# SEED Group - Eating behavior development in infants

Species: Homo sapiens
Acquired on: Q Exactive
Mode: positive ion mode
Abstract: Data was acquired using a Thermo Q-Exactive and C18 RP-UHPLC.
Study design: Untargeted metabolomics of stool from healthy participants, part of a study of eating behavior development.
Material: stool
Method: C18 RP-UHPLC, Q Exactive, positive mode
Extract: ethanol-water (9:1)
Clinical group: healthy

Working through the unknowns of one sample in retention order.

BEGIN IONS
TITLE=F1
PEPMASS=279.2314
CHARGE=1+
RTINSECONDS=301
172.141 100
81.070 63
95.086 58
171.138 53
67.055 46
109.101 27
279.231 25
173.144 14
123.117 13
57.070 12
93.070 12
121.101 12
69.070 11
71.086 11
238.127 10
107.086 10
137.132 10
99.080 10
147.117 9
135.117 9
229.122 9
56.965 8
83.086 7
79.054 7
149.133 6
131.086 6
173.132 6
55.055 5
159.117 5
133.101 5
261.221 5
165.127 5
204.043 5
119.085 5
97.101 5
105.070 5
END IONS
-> The ion is C18H31O2+.
Peaks:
  55.055 C4H7+
  57.070 C4H9+
  67.055 C5H7+
  69.070 C5H9+
  71.086 C5H11+
  79.054 C6H7+
  81.070 C6H9+
  83.086 C6H11+
  93.070 C7H9+
  95.086 C7H11+
  97.101 C7H13+
  99.080 C6H11O+
  105.070 C8H9+
  107.086 C8H11+
  109.101 C8H13+
  119.085 C9H11+
  121.101 C9H13+
  123.117 C9H15+
  131.086 C10H11+
  135.117 C10H15+
  137.132 C10H17+
  147.117 C11H15+
  149.133 C11H17+
  165.127 C11H17O+
  171.138 C10H19O2+
  261.221 C18H29O+
  279.231 precursor

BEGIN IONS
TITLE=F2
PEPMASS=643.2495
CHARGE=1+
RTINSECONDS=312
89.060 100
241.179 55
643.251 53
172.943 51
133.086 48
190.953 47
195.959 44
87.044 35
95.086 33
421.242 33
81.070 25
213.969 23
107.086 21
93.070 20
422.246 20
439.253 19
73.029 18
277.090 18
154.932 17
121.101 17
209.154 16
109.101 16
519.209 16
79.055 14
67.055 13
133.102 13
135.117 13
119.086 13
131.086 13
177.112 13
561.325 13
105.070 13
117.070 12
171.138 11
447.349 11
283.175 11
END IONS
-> By mass alone: 171.138 C10H19O2+, 135.117 C10H15+, 131.086 C10H11+, 121.101 C9H13+, 119.086 C9H11+, 117.070 C9H9+, 109.101 C8H13+, 107.086 C8H11+, 105.070 C8H9+, 95.086 C7H11+, 93.070 C7H9+, 89.060 C4H9O2+, 87.044 C4H7O2+, 81.070 C6H9+, 79.055 C6H7+, 73.029 C3H5O2+, 67.055 C5H7+. Commonly read as 89.060 (polyethylene glycol unit), though other structures fit.

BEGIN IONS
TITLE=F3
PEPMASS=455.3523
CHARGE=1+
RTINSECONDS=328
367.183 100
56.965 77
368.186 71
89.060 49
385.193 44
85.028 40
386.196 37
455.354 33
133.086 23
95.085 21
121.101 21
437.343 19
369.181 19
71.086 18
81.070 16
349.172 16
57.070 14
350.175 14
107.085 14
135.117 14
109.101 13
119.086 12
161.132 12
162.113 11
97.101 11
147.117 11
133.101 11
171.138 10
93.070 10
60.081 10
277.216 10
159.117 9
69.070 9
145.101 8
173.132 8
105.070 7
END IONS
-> Best ion formula, uncertain: C30H47O3+. Some main peaks are unassigned, so the spectrum may be mixed.

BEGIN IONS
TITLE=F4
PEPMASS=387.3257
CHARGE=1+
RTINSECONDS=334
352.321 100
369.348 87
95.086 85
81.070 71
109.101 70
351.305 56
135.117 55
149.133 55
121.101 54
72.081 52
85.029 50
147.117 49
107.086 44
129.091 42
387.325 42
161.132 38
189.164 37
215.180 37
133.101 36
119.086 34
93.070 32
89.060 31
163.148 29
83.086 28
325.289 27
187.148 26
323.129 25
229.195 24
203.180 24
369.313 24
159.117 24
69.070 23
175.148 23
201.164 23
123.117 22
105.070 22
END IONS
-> Best ion formula, uncertain: C26H43O2+.
Peaks:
  69.070 C5H9+
  81.070 C6H9+
  83.086 C6H11+
  85.029 C4H5O2+
  93.070 C7H9+
  95.086 C7H11+
  105.070 C8H9+
  107.086 C8H11+
  109.101 C8H13+
  119.086 C9H11+
  121.101 C9H13+
  123.117 C9H15+
  129.091 C7H13O2+
  135.117 C10H15+
  147.117 C11H15+
  149.133 C11H17+
  159.117 C12H15+
  161.132 C12H17+
  163.148 C12H19+
  175.148 C13H19+
  187.148 C14H19+
  189.164 C14H21+
  201.164 C15H21+
  203.180 C15H23+
  215.180 C16H23+
  229.195 C17H25+
  325.289 C24H37+
  351.305 C26H39+
  387.325 precursor

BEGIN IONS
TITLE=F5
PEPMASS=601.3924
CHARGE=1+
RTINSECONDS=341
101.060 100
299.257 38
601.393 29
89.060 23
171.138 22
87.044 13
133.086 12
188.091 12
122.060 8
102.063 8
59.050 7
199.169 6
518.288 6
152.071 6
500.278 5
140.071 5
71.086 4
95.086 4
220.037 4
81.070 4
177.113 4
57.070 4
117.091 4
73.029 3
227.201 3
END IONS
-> By mass alone: 171.138 C10H19O2+, 152.071 C8H10NO2+, 122.060 C7H8NO+, 101.060 C5H9O2+, 89.060 C4H9O2+, 87.044 C4H7O2+, 59.050 C3H7O+. Commonly read as 89.060 (polyethylene glycol unit), though other structures fit.

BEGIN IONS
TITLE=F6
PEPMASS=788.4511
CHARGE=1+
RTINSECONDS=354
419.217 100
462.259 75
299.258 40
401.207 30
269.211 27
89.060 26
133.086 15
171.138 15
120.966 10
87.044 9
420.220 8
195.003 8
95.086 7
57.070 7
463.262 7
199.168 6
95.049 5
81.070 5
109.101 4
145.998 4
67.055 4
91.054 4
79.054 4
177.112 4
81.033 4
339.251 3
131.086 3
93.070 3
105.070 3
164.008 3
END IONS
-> By mass alone: 171.138 C10H19O2+, 95.086 C7H11+, 95.049 C6H7O+, 89.060 C4H9O2+, 87.044 C4H7O2+, 57.070 C4H9+. Commonly read as 89.060 (polyethylene glycol unit), though other structures fit.

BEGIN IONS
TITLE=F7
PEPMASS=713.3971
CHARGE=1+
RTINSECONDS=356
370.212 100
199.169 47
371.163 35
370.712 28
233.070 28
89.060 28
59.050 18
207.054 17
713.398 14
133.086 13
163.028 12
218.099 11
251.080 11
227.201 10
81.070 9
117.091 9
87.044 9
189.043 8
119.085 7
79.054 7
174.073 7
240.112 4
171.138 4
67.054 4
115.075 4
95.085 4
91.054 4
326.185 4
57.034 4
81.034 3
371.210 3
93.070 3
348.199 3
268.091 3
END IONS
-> By mass alone: 119.085 C9H11+, 117.091 C6H13O2+, 89.060 C4H9O2+, 87.044 C4H7O2+, 81.070 C6H9+, 79.054 C6H7+, 59.050 C3H7O+. Commonly read as 89.060 (polyethylene glycol unit), though other structures fit.

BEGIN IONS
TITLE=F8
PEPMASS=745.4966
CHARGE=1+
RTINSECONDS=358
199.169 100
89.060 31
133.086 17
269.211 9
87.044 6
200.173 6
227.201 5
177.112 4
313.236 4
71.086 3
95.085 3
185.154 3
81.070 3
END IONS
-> Tentatively CCCCCCCCCC(=O)OCCOCCOCCOCCOCCOCCOCCOCCOCCOCCOCCOCCOCCO (C36H72O15, [M+H]+). Class: Fatty Acyls.
Peaks:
  87.044 C4H7O2+
  89.060 C4H9O2+
  177.112 C8H17O4+
  199.169 C12H23O2+
  227.201 C14H27O2+
  269.211 C16H29O3+
Chance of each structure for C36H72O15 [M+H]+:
  CCCCCCCCCC(=O)OCCOCCOCCOCCOCCOCCOCCOCCOCCOCCOCCOCCOCCO: 0.65
  not listed: 0.35

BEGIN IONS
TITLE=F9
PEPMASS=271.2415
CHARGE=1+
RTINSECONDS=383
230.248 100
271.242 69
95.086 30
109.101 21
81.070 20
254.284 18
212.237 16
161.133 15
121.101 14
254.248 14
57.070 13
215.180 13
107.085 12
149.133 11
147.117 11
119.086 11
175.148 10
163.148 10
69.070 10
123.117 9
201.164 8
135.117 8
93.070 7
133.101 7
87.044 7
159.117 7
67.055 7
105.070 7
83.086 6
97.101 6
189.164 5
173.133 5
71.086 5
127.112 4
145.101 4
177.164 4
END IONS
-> The ion is C20H31+.
Peaks:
  57.070 C4H9+
  67.055 C5H7+
  69.070 C5H9+
  71.086 C5H11+
  81.070 C6H9+
  83.086 C6H11+
  93.070 C7H9+
  95.086 C7H11+
  97.101 C7H13+
  105.070 C8H9+
  107.085 C8H11+
  109.101 C8H13+
  119.086 C9H11+
  121.101 C9H13+
  123.117 C9H15+
  135.117 C10H15+
  145.101 C11H13+
  147.117 C11H15+
  149.133 C11H17+
  159.117 C12H15+
  161.133 C12H17+
  163.148 C12H19+
  173.133 C13H17+
  175.148 C13H19+
  177.164 C13H21+
  189.164 C14H21+
  201.164 C15H21+
  215.180 C16H23+
  271.242 precursor

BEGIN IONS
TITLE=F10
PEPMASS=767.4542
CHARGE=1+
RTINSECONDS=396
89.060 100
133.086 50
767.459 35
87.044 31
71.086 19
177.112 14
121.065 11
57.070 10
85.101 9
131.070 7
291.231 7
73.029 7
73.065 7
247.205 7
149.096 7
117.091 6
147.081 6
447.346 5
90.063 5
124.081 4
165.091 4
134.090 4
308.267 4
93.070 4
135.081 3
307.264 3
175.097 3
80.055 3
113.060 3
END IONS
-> Best ion formula, uncertain: C36H72KO14+. This ion alone may not settle the call.
Peaks:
  57.070 C4H9+
  71.086 C5H11+
  73.029 C3H5O2+
  73.065 C4H9O+
  85.101 C6H13+
  87.044 C4H7O2+
  89.060 C4H9O2+
  117.091 C6H13O2+
  121.065 C8H9O+
  131.070 C6H11O3+
  147.081 C10H11O+
  149.096 C10H13O+
  165.091 C10H13O2+
  177.112 C8H17O4+
  247.205 C17H27O+
  291.231 C19H31O2+
  767.459 precursor

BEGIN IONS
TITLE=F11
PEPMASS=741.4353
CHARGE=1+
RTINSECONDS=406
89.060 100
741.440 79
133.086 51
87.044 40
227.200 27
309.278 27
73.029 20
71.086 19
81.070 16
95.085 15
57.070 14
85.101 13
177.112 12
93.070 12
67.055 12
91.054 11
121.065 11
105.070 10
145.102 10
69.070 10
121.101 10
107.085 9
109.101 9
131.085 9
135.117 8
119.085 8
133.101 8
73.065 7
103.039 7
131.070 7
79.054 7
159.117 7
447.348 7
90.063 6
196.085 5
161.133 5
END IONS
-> Ion C37H66NaO13+, likely [M+Na]+ of C37H66O13; structure open. This scan alone may not settle the call.
Peaks:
  57.070 C4H9+
  67.055 C5H7+
  69.070 C5H9+
  71.086 C5H11+
  73.029 C3H5O2+
  73.065 C4H9O+
  79.054 C6H7+
  81.070 C6H9+
  85.101 C6H13+
  87.044 C4H7O2+
  89.060 C4H9O2+
  91.054 C7H7+
  93.070 C7H9+
  95.085 C7H11+
  103.039 C4H7O3+
  105.070 C8H9+
  107.085 C8H11+
  109.101 C8H13+
  119.085 C9H11+
  121.065 C8H9O+
  121.101 C9H13+
  131.070 C6H11O3+
  131.085 C10H11+
  135.117 C10H15+
  145.102 C11H13+
  159.117 C12H15+
  161.133 C12H17+
  177.112 C8H17O4+
  227.200 C14H27O2+
  309.278 C20H37O2+
  447.348 C28H47O4+
  741.440 precursor
Chance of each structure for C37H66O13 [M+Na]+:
  CCCCCCCCCc1ccc(OCCOCCOCCOCCOCCOCCOCCOCCOCCOCCOCC(=O)O)cc1: 0.32
  CCC(C)CCC(CC)c1ccc(OCCOCCOCCOCCOCCOCCOCCOCCOCCOCCOCC(=O)O)cc1: 0.04
  not listed: 0.64

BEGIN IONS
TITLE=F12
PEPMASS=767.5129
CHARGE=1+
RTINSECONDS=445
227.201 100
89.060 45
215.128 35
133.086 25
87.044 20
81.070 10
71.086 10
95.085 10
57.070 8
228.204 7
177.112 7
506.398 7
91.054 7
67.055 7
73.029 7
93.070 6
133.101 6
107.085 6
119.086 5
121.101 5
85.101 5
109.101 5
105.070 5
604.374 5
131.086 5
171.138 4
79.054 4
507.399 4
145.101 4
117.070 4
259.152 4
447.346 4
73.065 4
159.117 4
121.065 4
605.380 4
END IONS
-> By mass alone: 121.101 C9H13+, 119.086 C9H11+, 109.101 C8H13+, 107.085 C8H11+, 95.085 C7H11+, 93.070 C7H9+, 91.054 C7H7+, 89.060 C4H9O2+, 87.044 C4H7O2+, 85.101 C6H13+, 81.070 C6H9+, 73.029 C3H5O2+, 71.086 C5H11+, 67.055 C5H7+, 57.070 C4H9+. Commonly read as 89.060 (polyethylene glycol unit), though other structures fit.

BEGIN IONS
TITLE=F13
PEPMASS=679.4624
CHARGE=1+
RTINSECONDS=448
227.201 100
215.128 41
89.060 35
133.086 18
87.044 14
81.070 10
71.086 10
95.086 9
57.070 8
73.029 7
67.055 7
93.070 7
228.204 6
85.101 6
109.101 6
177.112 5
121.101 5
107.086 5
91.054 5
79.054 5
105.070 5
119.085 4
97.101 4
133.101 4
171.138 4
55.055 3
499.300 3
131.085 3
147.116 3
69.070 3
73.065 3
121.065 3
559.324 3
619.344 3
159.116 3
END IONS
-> Best ion formula, uncertain: C35H67O12+. This ion alone may not settle the call.
Peaks:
  57.070 C4H9+
  67.055 C5H7+
  71.086 C5H11+
  73.029 C3H5O2+
  79.054 C6H7+
  81.070 C6H9+
  85.101 C6H13+
  87.044 C4H7O2+
  89.060 C4H9O2+
  91.054 C7H7+
  93.070 C7H9+
  95.086 C7H11+
  97.101 C7H13+
  105.070 C8H9+
  107.086 C8H11+
  109.101 C8H13+
  119.085 C9H11+
  121.101 C9H13+
  177.112 C8H17O4+
  215.128 C11H19O4+
  227.201 C14H27O2+

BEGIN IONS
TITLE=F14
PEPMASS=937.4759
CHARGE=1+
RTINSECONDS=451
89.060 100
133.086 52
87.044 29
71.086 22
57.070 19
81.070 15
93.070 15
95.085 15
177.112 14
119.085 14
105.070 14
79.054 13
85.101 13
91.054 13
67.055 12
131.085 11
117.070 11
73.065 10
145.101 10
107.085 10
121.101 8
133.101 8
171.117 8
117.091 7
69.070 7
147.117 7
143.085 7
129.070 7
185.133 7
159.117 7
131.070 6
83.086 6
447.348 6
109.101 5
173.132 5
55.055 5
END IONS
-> By mass alone: 173.132 C13H17+, 171.117 C13H15+, 159.117 C12H15+, 147.117 C11H15+, 145.101 C11H13+, 143.085 C11H11+, 131.085 C10H11+, 131.070 C6H11O3+, 129.070 C10H9+, 121.101 C9H13+, 119.085 C9H11+, 117.091 C6H13O2+, 117.070 C9H9+, 109.101 C8H13+, 107.085 C8H11+, 105.070 C8H9+, 95.085 C7H11+, 93.070 C7H9+, 91.054 C7H7+, 89.060 C4H9O2+, 87.044 C4H7O2+, 85.101 C6H13+, 83.086 C6H11+, 81.070 C6H9+, 79.054 C6H7+, 73.065 C4H9O+, 71.086 C5H11+, 69.070 C5H9+, 67.055 C5H7+, 57.070 C4H9+. Commonly read as 89.060 (polyethylene glycol unit), though other structures fit.

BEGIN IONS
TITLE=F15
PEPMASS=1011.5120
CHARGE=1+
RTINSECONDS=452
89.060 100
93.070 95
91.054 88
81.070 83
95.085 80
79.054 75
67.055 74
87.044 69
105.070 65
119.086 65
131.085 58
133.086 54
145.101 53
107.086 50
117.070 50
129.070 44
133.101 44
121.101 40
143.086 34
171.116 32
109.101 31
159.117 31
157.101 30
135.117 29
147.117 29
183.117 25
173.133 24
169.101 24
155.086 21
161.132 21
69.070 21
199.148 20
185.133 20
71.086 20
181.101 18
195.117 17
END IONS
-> Best ion formula, uncertain: C49H80NaO20+. This ion alone may not settle the call.
Peaks:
  67.055 C5H7+
  69.070 C5H9+
  71.086 C5H11+
  79.054 C6H7+
  81.070 C6H9+
  87.044 C4H7O2+
  89.060 C4H9O2+
  91.054 C7H7+
  93.070 C7H9+
  95.085 C7H11+
  105.070 C8H9+
  107.086 C8H11+
  109.101 C8H13+
  117.070 C9H9+
  119.086 C9H11+
  121.101 C9H13+
  129.070 C10H9+
  131.085 C10H11+
  135.117 C10H15+
  143.086 C11H11+
  145.101 C11H13+
  147.117 C11H15+
  155.086 C12H11+
  157.101 C12H13+
  159.117 C12H15+
  161.132 C12H17+
  169.101 C13H13+
  171.116 C13H15+
  173.133 C13H17+
  181.101 C14H13+
  183.117 C14H15+
  185.133 C14H17+
  195.117 C15H15+
  199.148 C15H19+
